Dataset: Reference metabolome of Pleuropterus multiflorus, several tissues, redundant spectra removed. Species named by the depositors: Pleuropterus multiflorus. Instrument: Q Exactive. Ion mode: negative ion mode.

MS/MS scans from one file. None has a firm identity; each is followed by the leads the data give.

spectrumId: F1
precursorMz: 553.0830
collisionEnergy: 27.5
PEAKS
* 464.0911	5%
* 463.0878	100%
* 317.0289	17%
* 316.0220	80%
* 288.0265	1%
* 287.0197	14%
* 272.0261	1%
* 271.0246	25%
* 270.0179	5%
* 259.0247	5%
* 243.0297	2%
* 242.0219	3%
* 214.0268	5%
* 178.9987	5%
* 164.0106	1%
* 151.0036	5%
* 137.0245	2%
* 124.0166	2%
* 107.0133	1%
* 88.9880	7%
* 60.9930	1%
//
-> Tentative composition C23H21O16-. Class: Flavonoids.
Peaks:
- m/z 88.9880 C2HO4-
- m/z 259.0247 C13H7O6-
- m/z 316.0220 C15H8O8-•
- m/z 463.0878 C21H19O12- (C2H2O4 lost)

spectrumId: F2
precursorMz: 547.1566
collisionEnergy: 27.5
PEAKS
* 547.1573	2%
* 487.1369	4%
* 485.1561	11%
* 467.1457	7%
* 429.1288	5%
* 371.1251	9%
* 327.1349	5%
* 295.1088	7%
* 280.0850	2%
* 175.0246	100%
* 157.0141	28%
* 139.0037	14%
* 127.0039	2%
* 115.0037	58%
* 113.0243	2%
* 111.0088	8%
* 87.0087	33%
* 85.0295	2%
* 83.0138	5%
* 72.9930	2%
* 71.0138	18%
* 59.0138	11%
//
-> Tentative composition C25H27N2O12-.
Peaks:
- m/z 59.0138 C2H3O2-
- m/z 71.0138 C3H3O2-
- m/z 83.0138 C4H3O2-
- m/z 87.0087 C3H3O3-
- m/z 111.0088 C5H3O3-
- m/z 115.0037 C4H3O4-
- m/z 157.0141 C6H5O5-
- m/z 175.0246 C6H7O6-
- m/z 295.1088 C17H15N2O3-
- m/z 327.1349 C18H19N2O4-
- m/z 371.1251 C19H19N2O6- (C6H8O6 lost)
- m/z 467.1457 C24H23N2O8- (CH4O4 lost)
- m/z 485.1561 C24H25N2O9- (CH2O3 lost)
- m/z 487.1369 C23H23N2O10- (C2H4O2 lost)
- m/z 547.1573 precursor

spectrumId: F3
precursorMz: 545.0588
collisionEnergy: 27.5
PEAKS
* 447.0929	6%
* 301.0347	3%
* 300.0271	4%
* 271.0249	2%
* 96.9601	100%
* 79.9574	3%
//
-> Likely inorganic or metal-containing ion.

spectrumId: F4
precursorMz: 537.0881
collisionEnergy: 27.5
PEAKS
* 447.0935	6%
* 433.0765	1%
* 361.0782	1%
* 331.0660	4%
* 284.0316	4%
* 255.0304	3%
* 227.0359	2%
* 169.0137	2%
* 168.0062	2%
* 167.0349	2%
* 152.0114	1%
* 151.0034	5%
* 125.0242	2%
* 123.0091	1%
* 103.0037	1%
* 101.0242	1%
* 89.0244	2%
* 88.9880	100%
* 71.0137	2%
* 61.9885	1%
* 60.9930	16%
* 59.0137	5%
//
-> Tentative composition C23H21O15-.
Peaks:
- m/z 59.0137 C2H3O2-
- m/z 60.9930 CHO3-
- m/z 88.9880 C2HO4-
- m/z 447.0935 C21H19O11- (C2H2O4 lost)

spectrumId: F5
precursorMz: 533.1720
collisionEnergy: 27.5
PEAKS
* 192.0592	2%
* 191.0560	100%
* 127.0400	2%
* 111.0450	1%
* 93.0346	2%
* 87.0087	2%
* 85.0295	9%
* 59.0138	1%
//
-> Tentative composition C19H33O17-.
Peaks:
- m/z 85.0295 C4H5O2-
- m/z 191.0560 C7H11O6-

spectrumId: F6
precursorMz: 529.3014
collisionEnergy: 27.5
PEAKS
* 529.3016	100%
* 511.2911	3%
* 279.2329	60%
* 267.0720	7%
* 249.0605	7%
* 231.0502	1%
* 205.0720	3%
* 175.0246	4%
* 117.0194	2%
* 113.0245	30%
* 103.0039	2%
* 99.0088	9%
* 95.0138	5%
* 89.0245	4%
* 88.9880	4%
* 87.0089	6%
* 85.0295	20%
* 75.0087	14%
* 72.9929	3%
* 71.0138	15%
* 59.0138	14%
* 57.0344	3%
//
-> Tentatively CCCCCC=CCC=CCCCCCCCC(=O)OCC(O)COC1OC(C(=O)O)C(O)C(O)C1O or a related isomer (C27H46O10, [M-H]-). Class: Fatty Acyls.
Structure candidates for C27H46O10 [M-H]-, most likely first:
- CCCCCC=CCC=CCCCCCCCC(=O)OCC(O)COC1OC(C(=O)O)C(O)C(O)C1O, p=37%
- none of these, p=63%
Peaks:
- m/z 57.0344 C3H5O-
- m/z 59.0138 C2H3O2-
- m/z 71.0138 C3H3O2-
- m/z 72.9929 C2HO3-
- m/z 75.0087 C2H3O3-
- m/z 85.0295 C4H5O2-
- m/z 87.0089 C3H3O3-
- m/z 88.9880 C2HO4-
- m/z 89.0245 C3H5O3-
- m/z 95.0138 C5H3O2-
- m/z 99.0088 C4H3O3-
- m/z 113.0245 C5H5O3-
- m/z 175.0246 C6H7O6-
- m/z 205.0720 C8H13O6-
- m/z 267.0720 C9H15O9-
- m/z 279.2329 C18H31O2-
- m/z 511.2911 C27H43O9- (H2O lost)
- m/z 529.3016 precursor

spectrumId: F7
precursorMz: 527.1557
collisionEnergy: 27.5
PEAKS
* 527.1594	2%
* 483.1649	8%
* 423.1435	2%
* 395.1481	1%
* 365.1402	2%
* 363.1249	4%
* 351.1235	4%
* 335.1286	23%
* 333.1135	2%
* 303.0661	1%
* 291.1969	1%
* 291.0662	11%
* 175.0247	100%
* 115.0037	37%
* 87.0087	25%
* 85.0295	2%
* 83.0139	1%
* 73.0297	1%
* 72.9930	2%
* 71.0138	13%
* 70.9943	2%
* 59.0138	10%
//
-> Candidate ion formulas, none certain: C27H27O11- (score 0.88, explains 93%); C19H31N2O13S- (score 0.10, explains 98%). Top candidate: [M-H]- of C27H28O11. Assuming C27H27O11-: peaks explained: 483.1649 C26H27O9-, 363.1249 C22H19O5-, 351.1235 C21H19O5-, 335.1286 C21H19O4-, 291.0662 C18H11O4-, 175.0247 C6H7O6-, 115.0037 C4H3O4-, 87.0087 C3H3O3-, 71.0138 C3H3O2-, 59.0138 C2H3O2-. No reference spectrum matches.

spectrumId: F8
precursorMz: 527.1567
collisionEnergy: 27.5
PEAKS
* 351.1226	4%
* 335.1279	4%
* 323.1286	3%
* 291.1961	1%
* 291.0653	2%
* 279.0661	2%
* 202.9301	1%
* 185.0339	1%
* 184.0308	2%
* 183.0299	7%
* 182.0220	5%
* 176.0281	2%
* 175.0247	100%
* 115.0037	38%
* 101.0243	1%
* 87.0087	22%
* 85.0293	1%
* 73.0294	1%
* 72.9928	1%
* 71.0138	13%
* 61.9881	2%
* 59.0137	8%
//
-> Low-mass fragments fit 115.0037 C4H3O4-, 87.0087 C3H3O3-, 71.0138 C3H3O2-, 59.0137 C2H3O2-. No confident formula. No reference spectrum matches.

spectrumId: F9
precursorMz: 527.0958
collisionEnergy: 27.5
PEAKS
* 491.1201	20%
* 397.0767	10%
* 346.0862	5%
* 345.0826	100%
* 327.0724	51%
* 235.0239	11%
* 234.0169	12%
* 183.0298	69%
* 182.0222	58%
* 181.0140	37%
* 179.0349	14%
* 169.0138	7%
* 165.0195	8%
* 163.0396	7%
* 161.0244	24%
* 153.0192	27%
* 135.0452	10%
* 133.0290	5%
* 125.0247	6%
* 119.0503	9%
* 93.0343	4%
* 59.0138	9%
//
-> Tentative composition C23H24ClO12-.
Peaks:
- m/z 59.0138 C2H3O2-
- m/z 93.0343 C6H5O-
- m/z 119.0503 C8H7O-
- m/z 125.0247 C6H5O3-
- m/z 133.0290 C8H5O2-
- m/z 135.0452 C8H7O2-
- m/z 153.0192 C7H5O4-
- m/z 161.0244 C9H5O3-
- m/z 163.0396 C9H7O3-
- m/z 165.0195 C8H5O4-
- m/z 169.0138 C7H5O5-
- m/z 179.0349 C9H7O4-
- m/z 181.0140 C8H5O5-
- m/z 182.0222 C8H6O5-•
- m/z 183.0298 C8H7O5-
- m/z 234.0169 C11H6O6-•
- m/z 235.0239 C5H12ClO8-
- m/z 327.0724 C14H15O9-
- m/z 345.0826 C14H17O10- (C9H7ClO2 lost)
- m/z 397.0767 C17H17O11- (C6H7ClO lost)
- m/z 491.1201 C23H23O12- (HCl lost)

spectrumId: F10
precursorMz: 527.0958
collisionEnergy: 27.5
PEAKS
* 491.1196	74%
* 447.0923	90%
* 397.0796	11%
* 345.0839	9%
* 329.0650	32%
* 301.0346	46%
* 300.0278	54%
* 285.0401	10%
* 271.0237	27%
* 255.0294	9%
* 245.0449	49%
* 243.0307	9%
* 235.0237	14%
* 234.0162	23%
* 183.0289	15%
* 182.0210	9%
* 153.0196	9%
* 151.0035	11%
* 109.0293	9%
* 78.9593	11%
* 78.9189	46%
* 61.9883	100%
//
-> Tentative composition C23H24ClO12-.
Peaks:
- m/z 78.9593 CClO2-
- m/z 109.0293 C6H5O2-
- m/z 153.0196 C7H5O4-
- m/z 235.0237 C5H12ClO8-
- m/z 243.0307 C13H7O5-
- m/z 271.0237 C8H12ClO8-
- m/z 285.0401 C15H9O6-
- m/z 300.0278 C15H8O7-•
- m/z 301.0346 C9H14ClO9-
- m/z 329.0650 C11H18ClO9- (C12H6O3 lost)
- m/z 345.0839 C14H17O10- (C9H7ClO2 lost)
- m/z 397.0796 C17H17O11- (C6H7ClO lost)
- m/z 447.0923 C21H19O11- (C2H5ClO lost)
- m/z 491.1196 C23H23O12- (HCl lost)

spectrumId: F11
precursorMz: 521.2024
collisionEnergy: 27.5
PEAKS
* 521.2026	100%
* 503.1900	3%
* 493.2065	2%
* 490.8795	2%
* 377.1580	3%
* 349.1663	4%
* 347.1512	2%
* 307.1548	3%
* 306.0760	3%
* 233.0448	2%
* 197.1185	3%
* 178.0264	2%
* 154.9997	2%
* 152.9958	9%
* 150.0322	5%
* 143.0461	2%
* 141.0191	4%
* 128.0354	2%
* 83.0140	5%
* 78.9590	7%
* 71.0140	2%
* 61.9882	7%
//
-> Low-mass fragments fit 143.0461 C5H7N2O3-, 128.0354 C5H6NO3-, 83.0140 C4H3O2-, 71.0140 C3H3O2-. Candidate ion formulas, none certain: C20H34N4O10P- (score 0.36, explains 92%). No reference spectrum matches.

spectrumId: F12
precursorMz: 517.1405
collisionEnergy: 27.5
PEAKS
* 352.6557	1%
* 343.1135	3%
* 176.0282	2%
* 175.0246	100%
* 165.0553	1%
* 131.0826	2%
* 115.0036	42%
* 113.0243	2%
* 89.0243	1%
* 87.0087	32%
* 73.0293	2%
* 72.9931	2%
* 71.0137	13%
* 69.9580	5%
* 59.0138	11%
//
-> Low-mass fragments fit 115.0036 C4H3O4-, 87.0087 C3H3O3-, 71.0137 C3H3O2-, 59.0138 C2H3O2-. No confident formula. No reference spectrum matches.

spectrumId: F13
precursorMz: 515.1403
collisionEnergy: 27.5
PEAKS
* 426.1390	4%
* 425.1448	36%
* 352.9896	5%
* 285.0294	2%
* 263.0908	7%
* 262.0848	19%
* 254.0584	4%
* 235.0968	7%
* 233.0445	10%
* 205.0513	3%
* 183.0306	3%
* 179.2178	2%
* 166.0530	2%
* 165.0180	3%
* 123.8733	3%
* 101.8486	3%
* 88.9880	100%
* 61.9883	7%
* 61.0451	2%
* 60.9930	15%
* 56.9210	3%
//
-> Tentative composition C22H27O14-.
Peaks:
- m/z 60.9930 CHO3-
- m/z 88.9880 C2HO4-
- m/z 262.0848 C14H14O5-•
- m/z 425.1448 C20H25O10- (C2H2O4 lost)

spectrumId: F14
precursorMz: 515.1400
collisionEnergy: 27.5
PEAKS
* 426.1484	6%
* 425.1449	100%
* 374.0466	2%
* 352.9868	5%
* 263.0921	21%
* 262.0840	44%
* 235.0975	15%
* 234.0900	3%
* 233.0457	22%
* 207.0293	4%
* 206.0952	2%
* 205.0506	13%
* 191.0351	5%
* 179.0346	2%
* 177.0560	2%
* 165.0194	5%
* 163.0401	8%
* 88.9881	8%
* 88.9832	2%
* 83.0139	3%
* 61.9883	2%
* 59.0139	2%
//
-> Tentative composition C22H27O14-.
Peaks:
- m/z 88.9881 C2HO4-
- m/z 163.0401 C9H7O3-
- m/z 165.0194 C8H5O4-
- m/z 191.0351 C10H7O4-
- m/z 205.0506 C11H9O4-
- m/z 207.0293 C10H7O5-
- m/z 233.0457 C12H9O5-
- m/z 235.0975 C13H15O4-
- m/z 263.0921 C14H15O5-
- m/z 425.1449 C20H25O10- (C2H2O4 lost)

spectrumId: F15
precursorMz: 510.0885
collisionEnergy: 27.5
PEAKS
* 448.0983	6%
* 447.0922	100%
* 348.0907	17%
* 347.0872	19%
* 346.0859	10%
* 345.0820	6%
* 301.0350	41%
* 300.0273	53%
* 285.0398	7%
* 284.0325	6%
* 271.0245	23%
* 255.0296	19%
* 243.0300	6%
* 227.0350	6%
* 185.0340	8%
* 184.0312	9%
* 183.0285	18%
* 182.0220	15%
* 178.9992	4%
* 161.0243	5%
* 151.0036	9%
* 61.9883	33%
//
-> Tentative composition C21H20NO14-.
Peaks:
- m/z 161.0243 C9H5O3-
- m/z 182.0220 C8H6O5-•
- m/z 227.0350 C13H7O4-
- m/z 243.0300 C13H7O5-
- m/z 300.0273 C15H8O7-•
- m/z 301.0350 C15H9O7-

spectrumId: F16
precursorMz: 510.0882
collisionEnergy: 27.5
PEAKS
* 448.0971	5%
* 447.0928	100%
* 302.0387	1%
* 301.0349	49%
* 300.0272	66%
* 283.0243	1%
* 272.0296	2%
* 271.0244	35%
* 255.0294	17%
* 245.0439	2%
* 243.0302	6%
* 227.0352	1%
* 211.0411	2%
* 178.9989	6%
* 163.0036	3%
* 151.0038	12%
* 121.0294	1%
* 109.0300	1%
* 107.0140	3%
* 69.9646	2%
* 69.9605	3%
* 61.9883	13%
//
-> Tentative composition C21H20NO14-.
Peaks:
- m/z 243.0302 C13H7O5-
- m/z 300.0272 C15H8O7-•
- m/z 301.0349 C15H9O7-

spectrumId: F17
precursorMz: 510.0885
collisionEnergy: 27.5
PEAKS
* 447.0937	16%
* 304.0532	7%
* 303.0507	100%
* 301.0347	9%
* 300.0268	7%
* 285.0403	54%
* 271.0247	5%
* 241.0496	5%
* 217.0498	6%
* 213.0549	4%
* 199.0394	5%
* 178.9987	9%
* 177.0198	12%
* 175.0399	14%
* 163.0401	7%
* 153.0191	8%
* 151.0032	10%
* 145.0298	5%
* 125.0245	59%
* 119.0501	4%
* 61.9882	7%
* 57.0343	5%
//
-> Low-mass fragments fit 125.0245 C6H5O3-, 57.0343 C3H5O-. No confident formula. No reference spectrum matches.

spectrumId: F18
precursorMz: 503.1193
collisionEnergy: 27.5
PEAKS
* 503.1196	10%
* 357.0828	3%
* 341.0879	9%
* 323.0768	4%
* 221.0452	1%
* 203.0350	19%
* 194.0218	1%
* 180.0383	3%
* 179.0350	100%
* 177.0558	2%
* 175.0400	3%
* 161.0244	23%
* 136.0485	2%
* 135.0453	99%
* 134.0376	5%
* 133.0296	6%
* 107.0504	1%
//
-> Tentatively O=C(C=Cc1ccc(O)c(O)c1)OC1OC(CO)C(O)C(O)C1OC(=O)C=Cc1ccc(O)c(O)c1 or a related isomer (C24H24O12, [M-H]-). Class: Cinnamic acids and derivatives.
Structure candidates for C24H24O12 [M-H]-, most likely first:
- O=C(C=Cc1ccc(O)c(O)c1)OC1OC(CO)C(O)C(O)C1OC(=O)C=Cc1ccc(O)c(O)c1, p=6%
- O=C(C=Cc1ccc(O)c(O)c1)OC1OC(CO)C(O)C(OC(=O)C=Cc2ccc(O)c(O)c2)C1O, p=4%
- none of these, p=90%
Peaks:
- m/z 133.0296 C8H5O2-
- m/z 135.0453 C8H7O2-
- m/z 161.0244 C9H5O3-
- m/z 179.0350 C9H7O4-
- m/z 203.0350 C11H7O4-
- m/z 323.0768 C15H15O8- (C9H8O4 lost)
- m/z 341.0879 C15H17O9- (C9H6O3 lost)
- m/z 503.1196 precursor

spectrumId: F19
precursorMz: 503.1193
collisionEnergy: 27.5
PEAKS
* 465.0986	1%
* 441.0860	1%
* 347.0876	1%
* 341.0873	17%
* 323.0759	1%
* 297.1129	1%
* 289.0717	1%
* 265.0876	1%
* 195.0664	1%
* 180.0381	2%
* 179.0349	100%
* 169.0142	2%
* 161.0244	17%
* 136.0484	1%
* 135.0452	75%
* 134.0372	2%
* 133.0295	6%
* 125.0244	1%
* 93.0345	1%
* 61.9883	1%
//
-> Tentatively O=C(C=Cc1ccc(O)c(O)c1)OC1OC(CO)C(O)C(O)C1OC(=O)C=Cc1ccc(O)c(O)c1 or a related isomer (C24H24O12, [M-H]-). Class: Cinnamic acids and derivatives.
Structure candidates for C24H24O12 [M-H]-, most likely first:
- O=C(C=Cc1ccc(O)c(O)c1)OC1OC(CO)C(O)C(O)C1OC(=O)C=Cc1ccc(O)c(O)c1, p=6%
- O=C(C=Cc1ccc(O)c(O)c1)OC1OC(CO)C(O)C(OC(=O)C=Cc2ccc(O)c(O)c2)C1O, p=4%
- none of these, p=90%
Peaks:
- m/z 133.0295 C8H5O2-
- m/z 135.0452 C8H7O2-
- m/z 161.0244 C9H5O3-
- m/z 179.0349 C9H7O4-
- m/z 341.0873 C15H17O9- (C9H6O3 lost)

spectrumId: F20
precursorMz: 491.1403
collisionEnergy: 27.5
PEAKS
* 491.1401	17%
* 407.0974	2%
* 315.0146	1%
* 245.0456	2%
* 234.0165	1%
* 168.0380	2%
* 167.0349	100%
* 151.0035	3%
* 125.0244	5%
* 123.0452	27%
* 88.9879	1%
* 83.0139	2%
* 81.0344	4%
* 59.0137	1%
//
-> Tentatively COc1cc(C(=O)OCC2OC(OC3OC(CO)C(O)C(O)C3O)C(O)C(O)C2O)ccc1O or a related isomer (C20H28O14, [M-H]-). Class: Tannins.
Structure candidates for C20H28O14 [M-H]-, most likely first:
- 6-O-Vanilloylsucrose, COc1cc(C(=O)OCC2OC(OC3(CO)OC(CO)C(O)C3O)C(O)C(O)C2O)ccc1O, p=12%
- COc1cc(C(=O)OCC2OC(OC3OC(CO)C(O)C(O)C3O)C(O)C(O)C2O)ccc1O, p=9%
- COc1cc(C(=O)OC2OC(COC3OC(CO)C(O)C(O)C3O)C(O)C(O)C2O)ccc1O (in silico), p=3%
- none of these, p=76%
Peaks:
- m/z 123.0452 C7H7O2-
- m/z 125.0244 C6H5O3-
- m/z 167.0349 C8H7O4-
- m/z 491.1401 precursor

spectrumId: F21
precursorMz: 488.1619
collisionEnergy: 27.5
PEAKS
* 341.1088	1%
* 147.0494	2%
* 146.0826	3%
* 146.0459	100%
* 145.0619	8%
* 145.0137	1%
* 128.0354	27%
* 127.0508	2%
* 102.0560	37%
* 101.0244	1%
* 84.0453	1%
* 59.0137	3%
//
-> Candidate ion formulas, none certain: C30H22N3O4- (score 0.53, explains 92%). Top candidate: [M-H]- of C30H23N3O4. Assuming C30H22N3O4-: peaks explained: 146.0459 C5H8NO4-, 145.0619 C5H9N2O3-, 128.0354 C5H6NO3-, 102.0560 C4H8NO2-. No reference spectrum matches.

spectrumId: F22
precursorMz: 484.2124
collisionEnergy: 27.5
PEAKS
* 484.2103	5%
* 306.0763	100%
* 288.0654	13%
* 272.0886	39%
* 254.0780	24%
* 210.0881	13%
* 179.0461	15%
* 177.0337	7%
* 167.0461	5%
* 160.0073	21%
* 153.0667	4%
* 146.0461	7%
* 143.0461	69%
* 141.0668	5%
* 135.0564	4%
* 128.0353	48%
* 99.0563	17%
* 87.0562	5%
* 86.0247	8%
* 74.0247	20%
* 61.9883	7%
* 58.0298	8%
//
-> Ion C22H34N3O7S-, likely [M-H]- of C22H35N3O7S; structure open. Class: Carboxylic acids and derivatives.
Peaks:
- m/z 58.0298 C2H4NO-
- m/z 74.0247 C2H4NO2-
- m/z 86.0247 C3H4NO2-
- m/z 87.0562 C3H7N2O-
- m/z 99.0563 C4H7N2O-
- m/z 128.0353 C5H6NO3-
- m/z 135.0564 C7H7N2O-
- m/z 141.0668 C6H9N2O2-
- m/z 143.0461 C5H7N2O3-
- m/z 146.0461 C5H8NO4-
- m/z 153.0667 C7H9N2O2-
- m/z 160.0073 C5H6NO3S-
- m/z 167.0461 C7H7N2O3-
- m/z 177.0337 C5H9N2O3S-
- m/z 179.0461 C8H7N2O3-
- m/z 210.0881 C9H12N3O3-
- m/z 254.0780 C10H12N3O5-
- m/z 272.0886 C10H14N3O6-
- m/z 288.0654 C10H14N3O5S- (C12H20O2 lost)
- m/z 306.0763 C10H16N3O6S- (C12H18O lost)
- m/z 484.2103 precursor
